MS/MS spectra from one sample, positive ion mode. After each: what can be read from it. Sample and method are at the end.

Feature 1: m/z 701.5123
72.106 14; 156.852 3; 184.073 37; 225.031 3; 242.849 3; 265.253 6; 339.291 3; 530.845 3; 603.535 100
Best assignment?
Precursor loses H3PO4 to 603.535. Tentative formulas, best first: C39H74O8P+ (71% of fragment height). If right, neutral C39H73O8P, [M+H]+. Under C39H74O8P+: fragments: 603.535 C39H71O4+, 265.253 C18H33O+. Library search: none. tR 785 s.

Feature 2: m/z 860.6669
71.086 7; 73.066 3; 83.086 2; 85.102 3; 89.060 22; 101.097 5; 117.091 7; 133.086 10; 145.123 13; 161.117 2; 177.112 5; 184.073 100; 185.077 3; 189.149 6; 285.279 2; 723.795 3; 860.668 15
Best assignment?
Small ions: 145.123 C8H17O2+, 133.086 C6H13O3+, 117.091 C6H13O2+, 101.097 C6H13O+, 89.060 C4H9O2+. Possible markers: 89.060 (polyethylene glycol unit). No confident formula. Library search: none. tR 785 s.

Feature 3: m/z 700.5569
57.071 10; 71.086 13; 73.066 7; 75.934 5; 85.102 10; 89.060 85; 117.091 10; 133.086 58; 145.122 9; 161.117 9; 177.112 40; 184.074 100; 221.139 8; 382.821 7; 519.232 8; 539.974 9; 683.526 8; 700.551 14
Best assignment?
Small ions: 161.117 C8H17O3+, 145.122 C8H17O2+, 133.086 C6H13O3+, 117.091 C6H13O2+, 89.060 C4H9O2+, 85.102 C6H13+. Possible markers: 133.086 (polyethylene glycol unit), 89.060 (polyethylene glycol unit). No confident formula. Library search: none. tR 791 s.

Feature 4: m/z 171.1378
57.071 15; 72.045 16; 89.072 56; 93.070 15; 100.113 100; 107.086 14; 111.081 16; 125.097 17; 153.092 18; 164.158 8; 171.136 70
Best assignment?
C10H19O2+; most likely C10H18O2 as [M+H]+. No structure assigned. tR 793 s.

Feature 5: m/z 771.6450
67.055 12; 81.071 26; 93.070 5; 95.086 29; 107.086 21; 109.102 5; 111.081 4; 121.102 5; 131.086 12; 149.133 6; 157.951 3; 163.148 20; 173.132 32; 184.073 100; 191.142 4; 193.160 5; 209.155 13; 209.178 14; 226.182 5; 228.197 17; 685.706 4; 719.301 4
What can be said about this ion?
Small ions: 173.132 C13H17+, 163.148 C12H19+, 149.133 C11H17+, 131.086 C10H11+, 107.086 C8H11+, 95.086 C7H11+, 93.070 C7H9+. No confident formula. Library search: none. tR 794 s.

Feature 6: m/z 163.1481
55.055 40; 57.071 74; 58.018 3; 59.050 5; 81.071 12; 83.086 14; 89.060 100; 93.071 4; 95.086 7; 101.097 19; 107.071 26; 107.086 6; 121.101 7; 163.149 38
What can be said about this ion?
Best ion formula, uncertain: C12H19+. This spectrum alone may not be enough to confirm it. tR 794 s.

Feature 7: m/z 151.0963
67.055 5 C5H7+ loss of CH8O4; 81.070 9; 89.060 100 C4H9O2+ loss of C2H6O2; 93.071 18; 95.086 26; 105.070 5; 107.086 6; 109.066 5; 109.102 17; 123.080 3; 133.102 9; 151.098 4 C6H15O4+ precursor
Best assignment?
Tentatively Triethylene glycol, OCCOCCOCCO or a related isomer (C6H14O4, [M+H]+). (p = 0.51). tR 798 s.
Chance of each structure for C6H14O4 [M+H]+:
  Triethylene glycol, OCCOCCOCCO: 0.46
  other: 0.54

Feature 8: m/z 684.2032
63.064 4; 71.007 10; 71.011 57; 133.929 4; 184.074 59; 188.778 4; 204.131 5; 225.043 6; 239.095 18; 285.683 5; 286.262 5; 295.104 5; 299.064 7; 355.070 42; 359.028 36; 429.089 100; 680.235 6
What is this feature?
Reads as siloxane background ion. This scan alone may not settle the call. (p = 0.93). tR 799 s.

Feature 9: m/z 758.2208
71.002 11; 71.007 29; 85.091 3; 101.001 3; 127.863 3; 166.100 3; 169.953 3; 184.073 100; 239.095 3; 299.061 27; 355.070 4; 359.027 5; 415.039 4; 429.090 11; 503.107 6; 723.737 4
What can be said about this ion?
Reads as siloxane background ion. (p = 0.95). tR 800 s.

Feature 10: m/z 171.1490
57.034 5 C3H5O+; 72.045 19 C3H6NO+ loss of C6H13N; 78.895 3; 82.916 4; 89.072 43 C3H9N2O+ loss of C6H10; 93.071 5; 100.113 63 C6H14N+ loss of C3H5NO; 107.086 8 C8H11+ loss of CH8N2O; 109.102 6 C8H13+ loss of CH6N2O; 111.081 7 C7H11O+ loss of C2H8N2; 116.922 4; 125.096 6 C8H13O+ loss of CH6N2; 135.080 5; 135.117 4; 171.150 100 C9H19N2O+ precursor
Which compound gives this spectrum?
C9H19N2O+; most likely C9H18N2O as [M+H]+. No structure assigned. (p = 0.88). tR 801 s.
Chance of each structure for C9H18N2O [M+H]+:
  3-amino-N-cyclohexylpropanamide, NCCC(=O)NC1CCCCC1: 0.04
  1-Cyclohexyl-3-ethylurea, CCNC(=O)NC1CCCCC1: 0.04
  2-amino-N-cyclohexylpropanamide, CC(N)C(=O)NC1CCCCC1: 0.03
  other: 0.89

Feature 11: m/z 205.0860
57.071 11 C4H9+; 87.045 100 C4H7O2+; 95.073 5; 108.898 5; 149.023 99 C8H5O3+ loss of C4H8; 178.183 6; 199.792 5
Which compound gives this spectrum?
Likely Monobutyl phthalate, CCCCOC(=O)c1ccccc1C(=O)O or a close isomer (C12H14O4, [M+H-H2O]+). (p = 0.81). tR 803 s.
Chance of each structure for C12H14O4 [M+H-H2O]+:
  Monobutyl phthalate, CCCCOC(=O)c1ccccc1C(=O)O: 0.32
  other: 0.68

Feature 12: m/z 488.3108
104.894 6; 121.114 5; 137.868 6; 232.078 7; 264.269 100 C18H34N+; 390.374 12; 445.270 37 C21H43NaO6P+ loss of C2H5N
Identity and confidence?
Tentatively the lipid LPE O-18:1 (C23H48NO6P, [M+Na]+). (p = 0.59). tR 806 s.

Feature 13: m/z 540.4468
89.060 28; 133.086 69; 177.113 15; 327.202 100 C14H31O8+; 360.300 9; 411.883 8
What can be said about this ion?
Tentatively CCCCCCCCCCCCCCOCCOCCOCCOCCOCCOCCOCCO or a related isomer (C28H58O8, [M+NH4]+). (p = 0.59). tR 806 s.
Chance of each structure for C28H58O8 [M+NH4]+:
  CCCCCCCCCCCCCCOCCOCCOCCOCCOCCOCCOCCO: 0.59
  other: 0.41

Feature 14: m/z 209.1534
59.037 10; 67.055 12; 68.944 5; 71.002 75; 71.006 10; 81.071 31 C6H9+; 93.071 6 C7H9+; 95.086 36 C7H11+; 107.086 6 C8H11+; 109.969 5; 110.130 5; 114.091 9; 131.086 8 C10H11+ loss of C3H10O2; 149.133 11 C11H17+ loss of C2H4O2; 149.867 7; 163.149 10 C12H19+ loss of CH2O2; 173.133 32 C13H17+ loss of 2 H2O; 191.143 9 C13H19O+ loss of H2O; 209.154 100 C13H21O2+ precursor
What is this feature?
Composition C13H21O2+; not identified further. (p = 0.93). tR 814 s.

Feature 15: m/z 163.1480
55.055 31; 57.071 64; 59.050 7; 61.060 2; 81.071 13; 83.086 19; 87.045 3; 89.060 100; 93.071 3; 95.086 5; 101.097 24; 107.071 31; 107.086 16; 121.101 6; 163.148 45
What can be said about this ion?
Best ion formula, uncertain: C12H19+. Possibly formed in the source. tR 814 s.

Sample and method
Source: Mus musculus
Instrument: Q Exactive
Material: whole brain
Extract: chloroform lipid extract, 3x diluted
Genotype: wild type
Study: MetaboLights MTBLS378 - GNPS FDR-controlled metabolite annotation for high-resolution imaging mass spectrometry imaging MS (LC-MS assay)
Repository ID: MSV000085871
